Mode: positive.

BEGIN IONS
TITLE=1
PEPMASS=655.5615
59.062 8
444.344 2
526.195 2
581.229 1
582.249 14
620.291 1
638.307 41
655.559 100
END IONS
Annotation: Tentative composition C38H75N2O6+. Another ion of the same compound would help confirm this. Retention time: 3.0 min.

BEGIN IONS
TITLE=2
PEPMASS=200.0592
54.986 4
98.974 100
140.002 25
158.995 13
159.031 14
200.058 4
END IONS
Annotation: Probably not a sample metabolite as such: calcium adduct ion, CaC7H14NO3+. Retention time: 3.0 min.

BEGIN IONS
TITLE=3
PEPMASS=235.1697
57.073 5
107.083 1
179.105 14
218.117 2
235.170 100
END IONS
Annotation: Tentative composition C15H23O2+. A better scan would help confirm this. Retention time: 3.0 min.

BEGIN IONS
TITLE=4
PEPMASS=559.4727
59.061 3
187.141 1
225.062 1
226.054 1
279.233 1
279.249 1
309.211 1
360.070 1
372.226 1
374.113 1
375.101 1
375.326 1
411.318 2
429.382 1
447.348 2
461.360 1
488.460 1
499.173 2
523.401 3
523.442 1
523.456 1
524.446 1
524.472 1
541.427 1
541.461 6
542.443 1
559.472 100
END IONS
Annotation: Tentative composition C36H63O4+. Retention time: 3.1 min.

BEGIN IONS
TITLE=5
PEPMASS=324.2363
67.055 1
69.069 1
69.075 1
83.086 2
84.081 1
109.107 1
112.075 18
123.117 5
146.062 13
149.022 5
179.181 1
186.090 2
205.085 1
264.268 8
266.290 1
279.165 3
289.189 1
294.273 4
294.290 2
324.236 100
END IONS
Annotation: Small ions: 123.117 C9H15+, 84.081 C5H10N+, 83.086 C6H11+, 69.069 C5H9+. Retention time: 3.5 min.

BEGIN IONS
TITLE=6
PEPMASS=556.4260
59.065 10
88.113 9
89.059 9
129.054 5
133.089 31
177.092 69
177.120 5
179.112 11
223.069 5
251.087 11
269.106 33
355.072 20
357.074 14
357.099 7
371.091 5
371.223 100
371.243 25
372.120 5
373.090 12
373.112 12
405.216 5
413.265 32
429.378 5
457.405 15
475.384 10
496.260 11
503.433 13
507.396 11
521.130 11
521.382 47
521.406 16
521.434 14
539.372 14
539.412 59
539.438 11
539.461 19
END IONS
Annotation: Small ions: 89.059 C4H9O2+, 88.113 C5H14N+. Retention time: 3.6 min.

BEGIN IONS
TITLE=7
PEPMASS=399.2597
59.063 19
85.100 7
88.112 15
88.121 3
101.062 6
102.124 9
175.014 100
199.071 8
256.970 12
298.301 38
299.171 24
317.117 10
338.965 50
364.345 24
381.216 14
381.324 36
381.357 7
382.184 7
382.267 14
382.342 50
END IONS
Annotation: Small ions: 88.112 C5H14N+, 85.100 C6H13+. Retention time: 3.7 min.

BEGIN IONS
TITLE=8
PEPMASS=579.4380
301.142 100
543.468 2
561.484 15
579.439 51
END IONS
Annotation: Candidate ion formulas, none certain: C33H59N2O6+ (60% of fragment height). Retention time: 3.7 min.

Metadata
Run details: run type: pooled QC; method: positive mode
Dataset: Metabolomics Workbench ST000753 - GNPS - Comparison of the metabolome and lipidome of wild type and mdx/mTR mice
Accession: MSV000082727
